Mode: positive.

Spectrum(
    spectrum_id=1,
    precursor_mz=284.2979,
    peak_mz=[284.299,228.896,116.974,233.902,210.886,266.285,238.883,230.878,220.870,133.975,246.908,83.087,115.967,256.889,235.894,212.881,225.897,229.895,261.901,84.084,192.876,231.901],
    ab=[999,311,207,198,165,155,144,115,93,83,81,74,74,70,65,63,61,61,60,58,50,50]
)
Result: Likely inorganic or metal-containing ion. Confidence 0.80. Observed at 9.3 min.

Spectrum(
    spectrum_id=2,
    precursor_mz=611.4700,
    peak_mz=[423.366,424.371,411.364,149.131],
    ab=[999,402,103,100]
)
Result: Likely formula C39H62O5 ([M+H]+, ion C39H63O5+). Likely class: Prenol lipids. This scan alone may not settle the call. Confidence 0.81. Observed at 9.7 min.
Peaks:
  423.366 C30H47O+ loss of C9H16O4
  411.364 C29H47O+
  149.131 C11H17+

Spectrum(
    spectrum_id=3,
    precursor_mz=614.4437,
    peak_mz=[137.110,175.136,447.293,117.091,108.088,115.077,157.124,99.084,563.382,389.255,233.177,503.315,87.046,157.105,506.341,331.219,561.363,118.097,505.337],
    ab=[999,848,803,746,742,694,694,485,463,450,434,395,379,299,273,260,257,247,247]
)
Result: By mass alone: 157.124 C9H17O2+, 115.077 C6H11O2+, 87.046 C4H7O2+. No formula scored well. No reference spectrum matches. Observed at 10.6 min.

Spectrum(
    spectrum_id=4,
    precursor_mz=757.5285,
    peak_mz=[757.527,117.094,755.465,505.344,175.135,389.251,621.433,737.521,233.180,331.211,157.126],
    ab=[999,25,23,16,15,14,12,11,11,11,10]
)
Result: Best ion formula, uncertain: C42H75N2NaO6P+. Another ion of the same compound would help confirm this. Observed at 9.4 min.

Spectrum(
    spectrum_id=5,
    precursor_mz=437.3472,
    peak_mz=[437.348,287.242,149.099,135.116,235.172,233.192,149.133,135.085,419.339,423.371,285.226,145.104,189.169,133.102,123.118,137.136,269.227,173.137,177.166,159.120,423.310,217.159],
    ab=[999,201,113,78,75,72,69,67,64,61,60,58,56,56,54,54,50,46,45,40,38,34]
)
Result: Composition C30H45O2+; not identified further. This scan alone may not settle the call. Observed at 8.9 min.

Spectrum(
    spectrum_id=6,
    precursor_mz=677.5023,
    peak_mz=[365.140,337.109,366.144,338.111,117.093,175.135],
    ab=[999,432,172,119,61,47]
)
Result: Best ion formula, uncertain: C37H70N2NaO7+. This scan alone may not settle the call. Observed at 9.0 min.

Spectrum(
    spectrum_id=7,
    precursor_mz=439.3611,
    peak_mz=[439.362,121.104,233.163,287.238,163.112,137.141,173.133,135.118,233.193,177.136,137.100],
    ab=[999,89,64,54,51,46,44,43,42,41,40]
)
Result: Composition C30H47O2+; not identified further. This scan alone may not settle the call. Observed at 9.1 min.

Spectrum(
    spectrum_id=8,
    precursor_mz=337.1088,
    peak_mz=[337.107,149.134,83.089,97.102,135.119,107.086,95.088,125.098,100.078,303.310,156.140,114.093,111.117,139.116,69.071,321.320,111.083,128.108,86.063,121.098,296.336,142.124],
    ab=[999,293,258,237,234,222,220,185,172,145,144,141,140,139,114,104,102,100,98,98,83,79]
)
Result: Best ion formula, uncertain: C18H18NaO5+. This scan alone may not settle the call. Observed at 9.2 min.

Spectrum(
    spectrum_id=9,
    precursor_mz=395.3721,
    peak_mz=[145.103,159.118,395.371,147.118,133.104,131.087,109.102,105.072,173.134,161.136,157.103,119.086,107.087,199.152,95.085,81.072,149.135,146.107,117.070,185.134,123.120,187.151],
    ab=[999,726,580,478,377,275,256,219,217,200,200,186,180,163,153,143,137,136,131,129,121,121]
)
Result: Best ion formula, uncertain: C29H47+. This scan alone may not settle the call. Confidence 0.82. Observed at 9.2 min.
Structure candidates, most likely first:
  0.13 Ikshusterol, CCC(CCC(C)C1CCC2C3C(O)C=C4CC(O)CCC4(C)C3CCC12C)C(C)C as [M+H-2H2O]+
  0.03 Stigmast-4-ene-3,6-diol, CCC(CCC(C)C1CCC2C3CC(O)C4=CC(O)CCC4(C)C3CCC12C)C(C)C as [M+H-2H2O]+
  0.03 CCC(CCC(C)C1CCC2C3C=CC4=CC=CCC4(C)C3CCC12C)C(C)C as [M+H]+
  0.81 none of these
Peaks:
  395.371 precursor
  185.134 C14H17+
  173.134 C13H17+
  159.118 C12H15+
  149.135 C11H17+
  147.118 C11H15+
  145.103 C11H13+
  131.087 C10H11+
  119.086 C9H11+
  117.070 C9H9+
  109.102 C8H13+
  107.087 C8H11+
  95.085 C7H11+
  81.072 C6H9+

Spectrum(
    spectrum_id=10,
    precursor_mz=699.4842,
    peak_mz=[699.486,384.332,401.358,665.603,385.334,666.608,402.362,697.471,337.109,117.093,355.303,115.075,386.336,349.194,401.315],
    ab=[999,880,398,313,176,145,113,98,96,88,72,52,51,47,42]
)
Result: Best ion formula, uncertain: C38H69NO8P+. The selected precursor is its M+1 isotope peak. Observed at 9.1 min.

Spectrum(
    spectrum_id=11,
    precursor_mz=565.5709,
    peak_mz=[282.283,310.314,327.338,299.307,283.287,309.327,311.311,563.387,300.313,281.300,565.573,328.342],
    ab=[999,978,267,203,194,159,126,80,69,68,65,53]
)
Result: [M+H]+ of C36H72N2O2; probably N-[2-(hexadecanoylamino)ethyl]octadecanamide, CCCCCCCCCCCCCCCCCC(=O)NCCNC(=O)CCCCCCCCCCCCCCC or a near isomer. Confidence 0.73. Observed at 9.7 min.
Structure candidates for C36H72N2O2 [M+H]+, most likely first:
  0.73 N-[2-(hexadecanoylamino)ethyl]octadecanamide, CCCCCCCCCCCCCCCCCC(=O)NCCNC(=O)CCCCCCCCCCCCCCC
  0.27 none of these
Peaks:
  565.573 precursor
  327.338 C20H43N2O+
  310.314 C20H40NO+
  309.327 C20H41N2+
  299.307 C18H39N2O+
  282.283 C18H36NO+

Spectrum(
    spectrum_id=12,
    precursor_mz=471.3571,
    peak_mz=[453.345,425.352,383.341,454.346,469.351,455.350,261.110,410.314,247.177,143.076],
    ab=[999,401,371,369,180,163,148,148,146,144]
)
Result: Best ion formula, uncertain: C29H47N2O3+. This scan alone may not settle the call. Confidence 0.88. Observed at 7.9 min.
Peaks:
  453.345 C29H45N2O2+ loss of H2O
  425.352 C28H45N2O+ loss of CH2O2
  383.341 C26H43N2+ loss of C3H4O3

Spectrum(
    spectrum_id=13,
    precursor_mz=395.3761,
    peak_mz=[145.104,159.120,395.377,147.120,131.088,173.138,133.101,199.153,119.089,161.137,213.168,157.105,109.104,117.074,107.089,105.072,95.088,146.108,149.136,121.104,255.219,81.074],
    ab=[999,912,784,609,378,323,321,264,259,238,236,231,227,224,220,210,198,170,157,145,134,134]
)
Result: No formula scored well. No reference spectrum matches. Observed at 7.8 min.

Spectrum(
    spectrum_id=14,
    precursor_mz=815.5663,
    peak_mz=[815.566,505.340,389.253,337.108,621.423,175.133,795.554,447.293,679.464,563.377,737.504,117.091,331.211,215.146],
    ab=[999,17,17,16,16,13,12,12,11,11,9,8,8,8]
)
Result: Best ion formula, uncertain: C46H81NaO8P+. Another ion of the same compound would help confirm this. Observed at 9.8 min.

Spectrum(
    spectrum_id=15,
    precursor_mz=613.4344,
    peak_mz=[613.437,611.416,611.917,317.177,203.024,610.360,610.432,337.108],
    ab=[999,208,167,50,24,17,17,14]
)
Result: Best ion formula, uncertain: C32H62NaO9+. Another ion of the same compound would help confirm this. Observed at 8.5 min.

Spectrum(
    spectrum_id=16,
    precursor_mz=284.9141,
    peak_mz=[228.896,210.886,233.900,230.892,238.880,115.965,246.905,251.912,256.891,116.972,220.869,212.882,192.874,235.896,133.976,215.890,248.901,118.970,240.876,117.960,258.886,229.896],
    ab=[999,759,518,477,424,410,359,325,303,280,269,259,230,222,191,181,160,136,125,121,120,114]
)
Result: Likely inorganic or metal-containing ion. Confidence 0.80. Observed at 10.2 min.

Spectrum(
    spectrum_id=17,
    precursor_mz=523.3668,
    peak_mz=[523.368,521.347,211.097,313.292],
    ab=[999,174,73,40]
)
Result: Best ion formula, uncertain: C28H52NaO7+. This scan alone may not settle the call. Observed at 8.6 min.

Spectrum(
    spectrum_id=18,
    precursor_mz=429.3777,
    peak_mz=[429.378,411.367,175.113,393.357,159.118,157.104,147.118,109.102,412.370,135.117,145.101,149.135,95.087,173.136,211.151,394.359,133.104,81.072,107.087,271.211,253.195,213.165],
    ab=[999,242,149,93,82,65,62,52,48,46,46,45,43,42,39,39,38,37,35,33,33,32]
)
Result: [M+H]+ of C29H48O2; a weak lead is CCC(CCC(C)C1CCC2C3C(=O)C=C4CC(O)CCC4(C)C3CCC12C)C(C)C or something close to it. Likely class: Steroids and steroid derivatives. Confidence 0.51. Observed at 9.4 min.
Structure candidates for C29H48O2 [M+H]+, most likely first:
  0.24 CCC(CCC(C)C1CCC2C3C(=O)C=C4CC(O)CCC4(C)C3CCC12C)C(C)C
  0.10 6alpha-hydroxystigmast-4-en-3-one, CCC(CCC(C)C1CCC2C3CC(O)C4=CC(=O)CCC4(C)C3CCC12C)C(C)C
  0.05 CCC(CCC(C)C1CCC2C3C(C=O)=C4CC(O)CCC4(C)C3CCC12C)C(C)C
  0.61 none of these
Peaks:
  429.378 precursor
  411.367 C29H47O+ loss of H2O
  393.357 C29H45+ loss of 2 H2O
  213.165 C16H21+
  211.151 C16H19+
  175.113 C12H15O+
  159.118 C12H15+
  147.118 C11H15+
  145.101 C11H13+
  135.117 C10H15+
  109.102 C8H13+
  107.087 C8H11+
  95.087 C7H11+

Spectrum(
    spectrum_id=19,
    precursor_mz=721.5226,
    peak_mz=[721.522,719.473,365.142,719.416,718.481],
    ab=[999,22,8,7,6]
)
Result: Best ion formula, uncertain: C40H74NaO9+. Another ion of the same compound would help confirm this. Observed at 7.8 min.

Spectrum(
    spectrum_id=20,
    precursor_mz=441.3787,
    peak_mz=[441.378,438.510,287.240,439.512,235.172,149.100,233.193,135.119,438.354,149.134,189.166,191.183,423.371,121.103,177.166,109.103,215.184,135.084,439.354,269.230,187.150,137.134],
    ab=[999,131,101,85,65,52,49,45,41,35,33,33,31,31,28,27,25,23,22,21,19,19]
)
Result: Best ion formula, uncertain: C30H49O2+. This scan alone may not settle the call. Observed at 8.9 min.

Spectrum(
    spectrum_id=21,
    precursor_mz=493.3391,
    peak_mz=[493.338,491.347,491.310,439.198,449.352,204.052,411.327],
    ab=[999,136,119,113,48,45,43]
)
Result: Best ion formula, uncertain: C29H46N2NaO3+. Another ion of the same compound would help confirm this. Observed at 8.0 min.

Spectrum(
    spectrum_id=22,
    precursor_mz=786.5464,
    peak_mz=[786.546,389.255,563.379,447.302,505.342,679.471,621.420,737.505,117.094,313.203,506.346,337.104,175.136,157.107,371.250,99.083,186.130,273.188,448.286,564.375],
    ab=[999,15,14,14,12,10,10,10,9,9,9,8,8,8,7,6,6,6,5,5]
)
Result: Best ion formula, uncertain: C44H78NNaO7P+. Another ion of the same compound would help confirm this. Observed at 9.6 min.

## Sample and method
Species: Homo sapiens
Acquired on: maXis
Preparation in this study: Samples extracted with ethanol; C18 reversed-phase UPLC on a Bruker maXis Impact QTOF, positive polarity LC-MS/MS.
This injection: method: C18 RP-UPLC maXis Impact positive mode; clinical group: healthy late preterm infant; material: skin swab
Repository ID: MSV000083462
